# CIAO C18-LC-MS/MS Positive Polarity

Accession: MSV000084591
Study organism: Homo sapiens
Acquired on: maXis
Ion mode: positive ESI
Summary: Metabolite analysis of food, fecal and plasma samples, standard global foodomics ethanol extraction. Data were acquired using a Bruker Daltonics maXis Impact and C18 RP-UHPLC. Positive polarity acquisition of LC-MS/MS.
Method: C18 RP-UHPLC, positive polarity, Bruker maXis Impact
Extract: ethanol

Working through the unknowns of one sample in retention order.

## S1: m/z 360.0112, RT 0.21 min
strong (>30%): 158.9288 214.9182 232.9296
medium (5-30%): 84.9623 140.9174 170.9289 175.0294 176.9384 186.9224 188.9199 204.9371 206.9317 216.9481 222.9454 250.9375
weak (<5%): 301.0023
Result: Reads as inorganic or metal-containing ion.

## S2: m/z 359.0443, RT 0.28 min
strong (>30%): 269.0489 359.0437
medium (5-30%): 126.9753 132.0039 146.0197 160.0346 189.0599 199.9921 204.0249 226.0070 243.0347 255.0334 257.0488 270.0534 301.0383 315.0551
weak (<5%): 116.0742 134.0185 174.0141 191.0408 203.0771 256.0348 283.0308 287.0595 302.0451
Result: Best ion formula, uncertain: C10H8N8NaO6+. Another ion of the same compound would help confirm this.

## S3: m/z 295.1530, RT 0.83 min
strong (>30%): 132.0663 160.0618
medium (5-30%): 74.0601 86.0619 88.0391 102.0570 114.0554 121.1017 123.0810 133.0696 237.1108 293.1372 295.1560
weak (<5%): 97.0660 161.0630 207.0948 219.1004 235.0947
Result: Best ion formula, uncertain: C16H23O5+. The call may need more than this one scan. Much of the strong signal is not assigned to this ion.

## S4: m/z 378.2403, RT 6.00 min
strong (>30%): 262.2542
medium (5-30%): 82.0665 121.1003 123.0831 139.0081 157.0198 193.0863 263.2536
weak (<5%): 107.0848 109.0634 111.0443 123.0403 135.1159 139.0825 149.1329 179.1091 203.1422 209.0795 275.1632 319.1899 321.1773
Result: Best ion formula, uncertain: C18H37NO5P+. Much of the strong signal is not assigned to this ion.

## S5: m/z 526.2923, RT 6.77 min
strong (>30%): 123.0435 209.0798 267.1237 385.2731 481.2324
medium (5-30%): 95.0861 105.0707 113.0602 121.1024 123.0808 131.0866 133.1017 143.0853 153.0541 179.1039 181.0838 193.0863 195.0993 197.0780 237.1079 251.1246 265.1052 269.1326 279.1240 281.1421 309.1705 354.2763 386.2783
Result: The ion is C27H45NO7P+. A better scan would help confirm this.

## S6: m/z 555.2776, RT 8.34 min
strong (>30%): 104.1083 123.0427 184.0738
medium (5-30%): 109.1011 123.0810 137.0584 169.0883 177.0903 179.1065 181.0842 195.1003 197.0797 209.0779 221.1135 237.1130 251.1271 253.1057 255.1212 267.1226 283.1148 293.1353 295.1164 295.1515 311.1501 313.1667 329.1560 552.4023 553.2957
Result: By mass alone: 104.1083 C5H14NO+. Possible markers: 104.1083 (choline).

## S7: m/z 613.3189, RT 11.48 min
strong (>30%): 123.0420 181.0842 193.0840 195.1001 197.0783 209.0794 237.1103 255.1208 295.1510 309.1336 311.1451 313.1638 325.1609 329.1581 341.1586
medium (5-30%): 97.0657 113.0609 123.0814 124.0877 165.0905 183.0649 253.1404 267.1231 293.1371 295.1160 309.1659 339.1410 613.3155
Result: By mass alone: 124.0877 C6H10N3+, 113.0609 C6H9O2+, 97.0657 C6H9O+.
